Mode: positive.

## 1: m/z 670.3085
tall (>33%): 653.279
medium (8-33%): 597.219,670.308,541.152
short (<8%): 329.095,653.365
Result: Candidate ion formulas, none certain: C32H48NO14+ 0.15. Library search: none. RT 3.6 min.

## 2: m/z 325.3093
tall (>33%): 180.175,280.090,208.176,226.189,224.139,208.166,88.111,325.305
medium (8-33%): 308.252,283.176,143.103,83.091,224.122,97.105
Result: Best ion formula, uncertain: C21H41O2+. This ion alone may not settle the call. RT 3.9 min.

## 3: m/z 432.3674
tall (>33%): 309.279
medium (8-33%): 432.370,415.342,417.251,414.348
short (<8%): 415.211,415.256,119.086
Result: Best ion formula, uncertain: C24H50NO5+. Much of the strong signal is not assigned to this ion. RT 3.2 min.

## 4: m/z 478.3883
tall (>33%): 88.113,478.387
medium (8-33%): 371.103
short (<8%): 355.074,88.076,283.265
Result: Best ion formula, uncertain: C29H52NO4+. Confidence 0.87. RT 3.4 min.
Peaks:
- 88.113: C5H14N+
- 478.387: precursor

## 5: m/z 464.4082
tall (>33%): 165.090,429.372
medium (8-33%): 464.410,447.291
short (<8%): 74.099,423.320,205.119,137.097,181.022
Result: Likely formula C29H50O3 ([M+NH4]+, ion C29H54NO3+). Confidence 0.74. RT 3.6 min.
Peaks:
- 165.090: C10H13O2+
- 429.372: C29H49O2+ (H2O + NH3 lost)
- 464.410: precursor
Ranked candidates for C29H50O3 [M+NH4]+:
- Cc1c(C)c2c(c(C)c1O)CCC(C)(CCCC(C)CCCC(C)CCCC(C)(C)O)O2 (0.25)
- 13-hydroxy-alpha-tocopherol, Cc1c(C)c2c(c(C)c1O)CCC(C)(CCCC(C)CCCC(C)CCCC(C)CO)O2 (0.09)
- Tocopherylquinone, CC1=C(C)C(=O)C(CCC(C)(O)CCCC(C)CCCC(C)CCCC(C)C)=C(C)C1=O (0.08)
- Cc1c(C)c2c(c(C)c1O)CCC(C)(CCCC(C)CCCC(C)CCC(O)C(C)C)O2 (0.05)
- Cc1c(C)c(O)c(C=CC(C)CCCC(C)CCCC(C)CCCC(C)(C)O)c(C)c1O (0.04)
- something else (0.49)

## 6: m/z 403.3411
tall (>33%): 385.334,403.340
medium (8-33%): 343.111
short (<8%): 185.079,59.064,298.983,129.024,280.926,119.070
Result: Likely formula C23H46O5 ([M+H]+, ion C23H47O5+). Class: Fatty Acyls. A better scan would help confirm this. Confidence 0.90. RT 3.4 min.
Peaks:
- 385.334: C23H45O4+ (H2O lost)
- 403.340: precursor
Ranked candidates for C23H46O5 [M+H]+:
- [3-hydroxy-2,2-bis(hydroxymethyl)propyl] octadecanoate, CCCCCCCCCCCCCCCCCC(=O)OCC(CO)(CO)CO (0.13)
- CC(CCC(C(=O)OCC(CO)(CO)CO)C(C)CC(C)(C)C)CC(C)(C)C (0.03)
- something else (0.84)

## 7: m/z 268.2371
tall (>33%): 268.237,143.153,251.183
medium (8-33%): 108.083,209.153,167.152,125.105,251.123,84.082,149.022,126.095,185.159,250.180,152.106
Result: By mass alone: 143.153 C8H19N2+, 84.082 C5H10N+. Commonly read as 84.082 (lysine or pipecolate immonium), though other structures fit. Formula: undetermined. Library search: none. RT 3.5 min.

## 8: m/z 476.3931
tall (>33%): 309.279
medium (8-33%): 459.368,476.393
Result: Composition C26H54NO6+; not identified further. A better scan would help confirm this. Much of the strong signal is not assigned to this ion. RT 3.1 min.

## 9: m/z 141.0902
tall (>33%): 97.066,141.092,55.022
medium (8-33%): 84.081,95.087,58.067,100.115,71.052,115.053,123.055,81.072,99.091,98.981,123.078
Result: By mass alone: 99.091 C5H11N2+, 84.081 C5H10N+. Commonly read as 84.081 (lysine or pipecolate immonium), though other structures fit. Formula: undetermined. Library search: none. RT 3.4 min.

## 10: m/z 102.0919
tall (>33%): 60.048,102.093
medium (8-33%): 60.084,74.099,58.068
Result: Best ion formula, uncertain: C5H12NO+. RT 3.5 min.

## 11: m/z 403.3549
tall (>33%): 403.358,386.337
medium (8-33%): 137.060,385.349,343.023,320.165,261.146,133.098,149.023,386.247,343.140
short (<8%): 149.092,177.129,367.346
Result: Best ion formula, uncertain: C27H47O2+. RT 3.9 min.

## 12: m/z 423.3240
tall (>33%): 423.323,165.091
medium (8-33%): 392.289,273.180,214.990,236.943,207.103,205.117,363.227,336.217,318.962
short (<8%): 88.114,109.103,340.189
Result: Best ion formula, uncertain: C29H43O2+. A better scan would help confirm this. RT 4.0 min.

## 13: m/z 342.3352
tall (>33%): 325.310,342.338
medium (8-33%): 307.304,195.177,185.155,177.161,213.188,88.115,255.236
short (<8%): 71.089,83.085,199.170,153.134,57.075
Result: Best ion formula, uncertain: C21H44NO2+. Confidence 0.80. RT 3.9 min.
Peaks:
- 83.085: C6H11+
- 185.155: C11H21O2+ (C10H23N lost)
- 199.170: C12H23O2+ (C9H21N lost)
- 325.310: C21H41O2+ (NH3 lost)
- 342.338: precursor

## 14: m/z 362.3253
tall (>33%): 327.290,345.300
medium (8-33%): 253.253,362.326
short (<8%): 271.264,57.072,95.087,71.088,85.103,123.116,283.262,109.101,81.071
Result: Likely the lipid MG 17:0 (C20H40O4, [M+NH4]+). Confidence 0.83. RT 3.1 min.
Peaks:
- 253.253: C17H33O+ (C3H11NO3 lost)
- 271.264: C17H35O2+ (C3H9NO2 lost)
- 327.290: C20H39O3+ (H2O + NH3 lost)
- 345.300: C20H41O4+ (NH3 lost)
- 362.326: precursor

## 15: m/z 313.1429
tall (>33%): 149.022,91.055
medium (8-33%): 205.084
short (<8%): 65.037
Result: Likely Benzyl butyl phthalate, CCCCOC(=O)c1ccccc1C(=O)OCc1ccccc1 or a close isomer (C19H20O4, [M+H]+). Class: Benzene and substituted derivatives. Confidence 0.81. RT 3.3 min.
Peaks:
- 91.055: C7H7+
- 149.022: C8H5O3+ (C11H16O lost)
Ranked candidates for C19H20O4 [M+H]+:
- Benzyl butyl phthalate, CCCCOC(=O)c1ccccc1C(=O)OCc1ccccc1 (0.45)
- something else (0.55)

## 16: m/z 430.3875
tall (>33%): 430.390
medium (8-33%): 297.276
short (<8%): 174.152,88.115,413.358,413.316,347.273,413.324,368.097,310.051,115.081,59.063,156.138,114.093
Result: Composition C25H52NO4+; not identified further. A better scan would help confirm this. RT 4.0 min.

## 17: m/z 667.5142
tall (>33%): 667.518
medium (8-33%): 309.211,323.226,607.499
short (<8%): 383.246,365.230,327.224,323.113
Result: Losses from the precursor: C2H4O2 to 607.499. Candidate ion formulas, none certain: C36H77O6P2+ 0.18. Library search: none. RT 3.1 min.

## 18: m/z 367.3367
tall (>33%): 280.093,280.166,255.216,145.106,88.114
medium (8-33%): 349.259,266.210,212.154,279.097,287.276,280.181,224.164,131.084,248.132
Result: Formula: undetermined. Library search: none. RT 3.6 min.

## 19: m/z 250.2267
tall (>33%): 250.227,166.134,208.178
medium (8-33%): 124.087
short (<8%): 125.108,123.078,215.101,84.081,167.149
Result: Likely formula C15H27N3 ([M+H]+, ion C15H28N3+). Confidence 0.87. RT 3.1 min.
Peaks:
- 124.087: C6H10N3+ (C9H18 lost)
- 125.108: C7H13N2+ (C8H15N lost)
- 166.134: C9H16N3+ (C6H12 lost)
- 250.227: precursor

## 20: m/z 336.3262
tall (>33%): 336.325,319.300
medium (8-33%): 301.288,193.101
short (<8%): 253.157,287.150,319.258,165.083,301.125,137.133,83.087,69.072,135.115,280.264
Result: Composition C22H42NO+; not identified further. A better scan would help confirm this. Confidence 0.98. RT 3.8 min.
Peaks:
- 137.133: C10H17+ (C12H25NO lost)
- 280.264: C18H34NO+ (C4H8 lost)
- 301.288: C22H37+ (H2O + NH3 lost)
- 319.300: C22H39O+ (NH3 lost)
- 336.325: precursor

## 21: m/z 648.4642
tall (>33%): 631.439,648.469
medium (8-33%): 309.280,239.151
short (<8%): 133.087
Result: Losses from the precursor: NH3 to 631.439. Candidate ion formulas, none certain: C34H66NO10+ 0.63. Top candidate: [M+NH4]+ of C34H62O10. Assuming C34H66NO10+: peaks explained: 631.439 C34H63O10+, 309.280 C20H37O2+. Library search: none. RT 3.2 min.

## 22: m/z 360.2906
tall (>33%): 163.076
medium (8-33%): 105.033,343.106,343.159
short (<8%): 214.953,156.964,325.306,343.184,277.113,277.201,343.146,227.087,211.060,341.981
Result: Candidate ion formulas, none certain: C23H38NO2+ 0.27. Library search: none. RT 3.8 min.

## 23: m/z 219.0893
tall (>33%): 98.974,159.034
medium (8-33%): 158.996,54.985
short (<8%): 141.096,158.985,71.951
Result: Likely metal adduct ion. Confidence 0.71. RT 3.4 min.

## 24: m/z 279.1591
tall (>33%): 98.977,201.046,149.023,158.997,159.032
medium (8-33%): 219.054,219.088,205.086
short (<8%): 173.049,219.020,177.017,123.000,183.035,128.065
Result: Reads as calcium adduct ion (CaC10H27N2O4+). Confidence 0.73. RT 3.6 min.

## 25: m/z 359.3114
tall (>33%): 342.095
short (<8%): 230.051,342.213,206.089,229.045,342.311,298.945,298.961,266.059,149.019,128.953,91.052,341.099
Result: Best ion formula, uncertain: C21H43O4+. A better scan would help confirm this. Much of the strong signal is not assigned to this ion. RT 3.6 min.

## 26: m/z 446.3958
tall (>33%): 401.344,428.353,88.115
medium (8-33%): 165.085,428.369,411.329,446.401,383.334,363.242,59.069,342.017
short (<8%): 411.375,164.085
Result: Best ion formula, uncertain: C29H52NO2+. A better scan would help confirm this. RT 3.7 min.

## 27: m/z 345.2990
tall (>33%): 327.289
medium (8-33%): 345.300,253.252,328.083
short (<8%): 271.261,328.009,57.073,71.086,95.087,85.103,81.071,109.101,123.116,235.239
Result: Tentatively the lipid MG 17:0 (C20H40O4, [M+H]+). Confidence 0.62. RT 3.1 min.
Peaks:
- 71.086: C5H11+
- 253.252: C17H33O+ (C3H8O3 lost)
- 271.261: C17H35O2+ (C3H6O2 lost)
- 327.289: C20H39O3+ (H2O lost)
- 345.300: precursor

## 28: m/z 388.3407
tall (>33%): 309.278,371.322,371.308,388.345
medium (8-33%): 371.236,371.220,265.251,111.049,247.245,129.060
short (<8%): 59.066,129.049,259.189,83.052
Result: Best ion formula, uncertain: C22H46NO4+. RT 3.3 min.

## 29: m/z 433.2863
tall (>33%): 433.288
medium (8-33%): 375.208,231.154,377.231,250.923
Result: Best ion formula, uncertain: C28H37N2O2+. A better scan would help confirm this. RT 3.3 min.

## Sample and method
Organism: Homo sapiens
Material: white adipose tissue
Time: 7 days
Method: positive ion mode
Dose: 1 uM
Dataset: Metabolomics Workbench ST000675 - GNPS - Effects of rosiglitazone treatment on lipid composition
